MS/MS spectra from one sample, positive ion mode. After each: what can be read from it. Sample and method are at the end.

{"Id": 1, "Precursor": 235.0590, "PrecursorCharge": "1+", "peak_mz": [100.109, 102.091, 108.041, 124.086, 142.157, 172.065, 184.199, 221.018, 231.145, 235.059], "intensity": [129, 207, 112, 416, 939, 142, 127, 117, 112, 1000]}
Low-mass fragments fit 102.091 C5H12NO+. It comes off at 165 s. CE 16.

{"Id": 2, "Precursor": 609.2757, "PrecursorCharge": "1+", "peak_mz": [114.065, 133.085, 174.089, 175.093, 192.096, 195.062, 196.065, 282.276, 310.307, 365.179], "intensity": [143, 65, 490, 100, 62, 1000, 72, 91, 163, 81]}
Ion formula C33H41N2O9+; adduct and structure open. It comes off at 165 s. CE 46.

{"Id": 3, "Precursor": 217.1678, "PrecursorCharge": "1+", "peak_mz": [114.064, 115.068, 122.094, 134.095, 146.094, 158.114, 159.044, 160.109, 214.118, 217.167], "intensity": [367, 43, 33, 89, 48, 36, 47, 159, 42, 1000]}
Low-mass fragments fit 134.095 C9H12N+. It comes off at 166 s. CE 15.

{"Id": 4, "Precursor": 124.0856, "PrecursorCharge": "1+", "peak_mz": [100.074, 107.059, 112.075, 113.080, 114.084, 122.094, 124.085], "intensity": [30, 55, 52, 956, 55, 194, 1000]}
Low-mass fragments fit 107.059 C6H7N2+. It comes off at 171 s. CE 7.

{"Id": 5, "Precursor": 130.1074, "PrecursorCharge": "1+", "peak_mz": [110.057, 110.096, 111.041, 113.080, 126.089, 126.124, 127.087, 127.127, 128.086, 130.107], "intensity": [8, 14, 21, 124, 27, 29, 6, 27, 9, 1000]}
Mass differences fit NH3 to 113.080. It comes off at 174 s. CE 8.

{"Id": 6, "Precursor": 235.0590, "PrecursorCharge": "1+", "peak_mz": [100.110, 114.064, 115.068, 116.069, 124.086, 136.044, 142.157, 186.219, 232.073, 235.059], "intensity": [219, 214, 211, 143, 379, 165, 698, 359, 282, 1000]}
Low-mass fragments fit 116.069 C5H10NO2+, 114.064 C4H8N3O+. It comes off at 174 s. CE 16.

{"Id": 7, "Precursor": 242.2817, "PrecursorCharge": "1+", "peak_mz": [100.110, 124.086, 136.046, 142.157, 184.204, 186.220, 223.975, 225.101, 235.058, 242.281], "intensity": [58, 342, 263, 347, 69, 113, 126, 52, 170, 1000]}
Ion formula probably C16H36N+. It comes off at 174 s. CE 17.

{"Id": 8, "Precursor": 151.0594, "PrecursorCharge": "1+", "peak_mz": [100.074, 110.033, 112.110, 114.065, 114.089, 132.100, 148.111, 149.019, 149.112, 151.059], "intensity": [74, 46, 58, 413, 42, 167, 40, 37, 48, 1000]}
Low-mass fragments fit 114.065 C4H8N3O+. It comes off at 179 s. CE 10.

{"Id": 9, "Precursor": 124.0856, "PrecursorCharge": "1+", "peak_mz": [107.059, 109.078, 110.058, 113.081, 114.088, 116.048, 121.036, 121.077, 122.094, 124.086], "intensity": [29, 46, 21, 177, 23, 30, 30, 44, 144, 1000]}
Mass differences fit NH3 to 107.059. Low-mass fragments fit 107.059 C6H7N2+. It comes off at 183 s. CE 7.

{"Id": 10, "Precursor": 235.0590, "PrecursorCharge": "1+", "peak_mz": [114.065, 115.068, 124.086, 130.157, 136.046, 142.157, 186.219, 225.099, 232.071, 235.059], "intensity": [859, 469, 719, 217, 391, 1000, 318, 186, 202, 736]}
Low-mass fragments fit 124.086 C6H10N3+, 114.065 C4H8N3O+. It comes off at 185 s. CE 16.

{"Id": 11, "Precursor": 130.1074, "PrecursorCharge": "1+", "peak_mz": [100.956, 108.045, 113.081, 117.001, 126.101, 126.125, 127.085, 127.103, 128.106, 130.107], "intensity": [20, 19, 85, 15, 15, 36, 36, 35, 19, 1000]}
Mass differences fit NH3 to 113.081. Low-mass fragments fit 113.081 C4H9N4+. It comes off at 186 s. CE 8.

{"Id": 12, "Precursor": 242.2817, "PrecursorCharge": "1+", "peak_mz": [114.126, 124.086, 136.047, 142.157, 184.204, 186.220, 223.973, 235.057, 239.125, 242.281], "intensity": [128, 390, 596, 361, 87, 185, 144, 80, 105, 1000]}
Ion formula probably C16H36N+. It comes off at 186 s. CE 17.

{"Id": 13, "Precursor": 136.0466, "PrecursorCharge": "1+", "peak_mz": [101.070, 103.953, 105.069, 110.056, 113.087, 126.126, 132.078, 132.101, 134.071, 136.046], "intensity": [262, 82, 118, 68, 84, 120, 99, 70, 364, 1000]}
Not annotated. It comes off at 189 s. CE 8.

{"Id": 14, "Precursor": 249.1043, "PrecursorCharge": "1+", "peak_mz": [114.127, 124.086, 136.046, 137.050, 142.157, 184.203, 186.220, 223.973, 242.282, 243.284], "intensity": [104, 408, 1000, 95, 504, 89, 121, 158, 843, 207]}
Ion formula probably C8H14N6NaO2+. Much of the strong signal is not assigned to this ion. It comes off at 190 s. CE 17.

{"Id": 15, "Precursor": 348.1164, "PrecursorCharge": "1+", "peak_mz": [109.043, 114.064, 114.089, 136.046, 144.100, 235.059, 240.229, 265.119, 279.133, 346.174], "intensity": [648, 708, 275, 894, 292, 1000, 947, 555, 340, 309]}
Unassigned. It comes off at 190 s. CE 25.

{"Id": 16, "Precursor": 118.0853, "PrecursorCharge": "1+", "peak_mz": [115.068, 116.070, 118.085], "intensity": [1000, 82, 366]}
Ion formula probably C5H12NO2+. Much of the strong signal is not assigned to this ion. It comes off at 190 s. CE 7.

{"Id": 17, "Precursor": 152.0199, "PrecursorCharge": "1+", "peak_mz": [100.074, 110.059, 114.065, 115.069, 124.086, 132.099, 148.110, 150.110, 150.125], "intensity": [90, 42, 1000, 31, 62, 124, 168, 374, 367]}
No annotation. It comes off at 191 s. CE 9.7.

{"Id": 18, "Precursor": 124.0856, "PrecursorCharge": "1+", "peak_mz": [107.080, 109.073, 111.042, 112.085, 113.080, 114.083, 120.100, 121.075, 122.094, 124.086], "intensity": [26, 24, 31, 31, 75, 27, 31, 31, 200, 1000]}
Not annotated. It comes off at 195 s. CE 7.

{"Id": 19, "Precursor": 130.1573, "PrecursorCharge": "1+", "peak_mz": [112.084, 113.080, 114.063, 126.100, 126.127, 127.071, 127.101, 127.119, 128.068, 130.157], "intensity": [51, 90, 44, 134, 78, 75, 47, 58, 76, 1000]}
Not annotated. The spectrum may be mixed. It comes off at 196 s. CE 8.

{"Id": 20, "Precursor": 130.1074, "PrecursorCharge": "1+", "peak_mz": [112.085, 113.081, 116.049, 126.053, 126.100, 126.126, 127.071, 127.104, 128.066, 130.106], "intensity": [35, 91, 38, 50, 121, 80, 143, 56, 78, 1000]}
Mass differences fit NH3 to 113.081. Low-mass fragments fit 113.081 C4H9N4+. It comes off at 198 s. CE 8.

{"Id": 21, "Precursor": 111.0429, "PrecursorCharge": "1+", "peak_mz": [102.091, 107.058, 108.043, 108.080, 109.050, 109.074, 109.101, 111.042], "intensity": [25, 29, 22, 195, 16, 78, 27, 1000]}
Ion formula C6H7O2+; adduct and structure open. May be an in-source fragment. It comes off at 199 s. CE 6.

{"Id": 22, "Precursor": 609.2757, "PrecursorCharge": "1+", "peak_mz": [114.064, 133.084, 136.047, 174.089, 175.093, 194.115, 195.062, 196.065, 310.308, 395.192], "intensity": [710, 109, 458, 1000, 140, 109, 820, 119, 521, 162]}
Reserpine, COC(=O)C1C2CC3c4[nH]c5cc(OC)ccc5c4CCN3CC2CC(OC(=O)c2cc(OC)c(OC)c(OC)c2)C1OC or a close isomer (C33H40N2O9, [M+H]+). It comes off at 202 s. CE 46.

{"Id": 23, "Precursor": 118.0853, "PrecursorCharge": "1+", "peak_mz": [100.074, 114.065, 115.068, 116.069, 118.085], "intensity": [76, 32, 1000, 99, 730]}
Ion formula probably C5H12NO2+. Much of the strong signal is not assigned to this ion. It comes off at 203 s. CE 7.

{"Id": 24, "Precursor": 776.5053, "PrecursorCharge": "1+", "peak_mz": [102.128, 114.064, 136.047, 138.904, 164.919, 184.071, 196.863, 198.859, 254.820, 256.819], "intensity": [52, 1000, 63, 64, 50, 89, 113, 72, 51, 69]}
Low-mass fragments fit 114.064 C4H8N3O+, 102.128 C6H16N+. It comes off at 204 s. CE 60.

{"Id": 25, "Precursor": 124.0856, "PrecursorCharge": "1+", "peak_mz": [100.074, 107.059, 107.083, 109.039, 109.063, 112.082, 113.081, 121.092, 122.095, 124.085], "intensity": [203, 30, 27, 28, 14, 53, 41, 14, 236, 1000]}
Ion formula probably C6H10N3+. The call may need more than this one scan. It comes off at 207 s. CE 7.

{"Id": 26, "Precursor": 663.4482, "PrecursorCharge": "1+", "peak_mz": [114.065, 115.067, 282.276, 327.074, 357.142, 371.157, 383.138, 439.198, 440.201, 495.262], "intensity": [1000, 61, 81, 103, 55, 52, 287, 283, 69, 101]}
Ion formula C42H64O4P+; adduct and structure open. Much of the strong signal is not assigned to this ion. It comes off at 207 s. CE 51.

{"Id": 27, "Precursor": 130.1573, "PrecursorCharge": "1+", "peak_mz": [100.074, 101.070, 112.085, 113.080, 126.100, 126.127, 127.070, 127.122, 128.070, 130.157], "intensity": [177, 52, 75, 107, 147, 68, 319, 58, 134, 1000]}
No annotation. The spectrum may be mixed. It comes off at 207 s. CE 8.

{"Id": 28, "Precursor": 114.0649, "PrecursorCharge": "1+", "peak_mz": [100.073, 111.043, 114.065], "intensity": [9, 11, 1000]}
Ion formula C4H8N3O+; adduct and structure open. May be an in-source fragment. It comes off at 210 s. CE 7.

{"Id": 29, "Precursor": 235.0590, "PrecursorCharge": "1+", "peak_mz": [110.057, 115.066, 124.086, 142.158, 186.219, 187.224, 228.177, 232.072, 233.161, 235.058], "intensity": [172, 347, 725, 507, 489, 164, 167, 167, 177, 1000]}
Unassigned. It comes off at 210 s. CE 16.

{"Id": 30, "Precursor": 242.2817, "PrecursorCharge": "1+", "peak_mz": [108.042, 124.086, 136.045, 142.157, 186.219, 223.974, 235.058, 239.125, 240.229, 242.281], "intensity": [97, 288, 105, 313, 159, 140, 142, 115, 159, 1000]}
Ion formula probably C16H36N+. It comes off at 210 s. CE 17.

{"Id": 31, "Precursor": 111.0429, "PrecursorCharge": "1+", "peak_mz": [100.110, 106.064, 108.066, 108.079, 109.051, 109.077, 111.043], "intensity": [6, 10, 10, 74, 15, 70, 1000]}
Ion formula probably C6H7O2+. May be an in-source fragment. It comes off at 211 s. CE 6.

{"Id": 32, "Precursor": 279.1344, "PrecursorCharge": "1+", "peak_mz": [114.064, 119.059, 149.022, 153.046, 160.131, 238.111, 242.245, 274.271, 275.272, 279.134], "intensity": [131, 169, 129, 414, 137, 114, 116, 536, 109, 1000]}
Low-mass fragments fit 119.059 C7H7N2+. It comes off at 212 s. CE 20.

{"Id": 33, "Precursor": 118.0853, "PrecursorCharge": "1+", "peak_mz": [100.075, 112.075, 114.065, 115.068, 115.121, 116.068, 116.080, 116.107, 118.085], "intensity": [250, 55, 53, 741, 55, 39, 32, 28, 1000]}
Ion formula probably C5H12NO2+. It comes off at 214 s. CE 7.

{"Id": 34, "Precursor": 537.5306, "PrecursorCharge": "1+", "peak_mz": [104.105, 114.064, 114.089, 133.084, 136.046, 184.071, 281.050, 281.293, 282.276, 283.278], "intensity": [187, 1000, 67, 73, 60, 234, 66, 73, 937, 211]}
C34H69N2O2+; most likely C34H68N2O2 as [M+H]+. No structure assigned. Much of the strong signal is not assigned to this ion. It comes off at 214 s. CE 41.

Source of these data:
Organism: Homo sapiens
Instrument: Agilent 6550 QTOF
Method: HILIC positive mode
Clinical group: unexplained infertility
Material: follicular fluid
Sample: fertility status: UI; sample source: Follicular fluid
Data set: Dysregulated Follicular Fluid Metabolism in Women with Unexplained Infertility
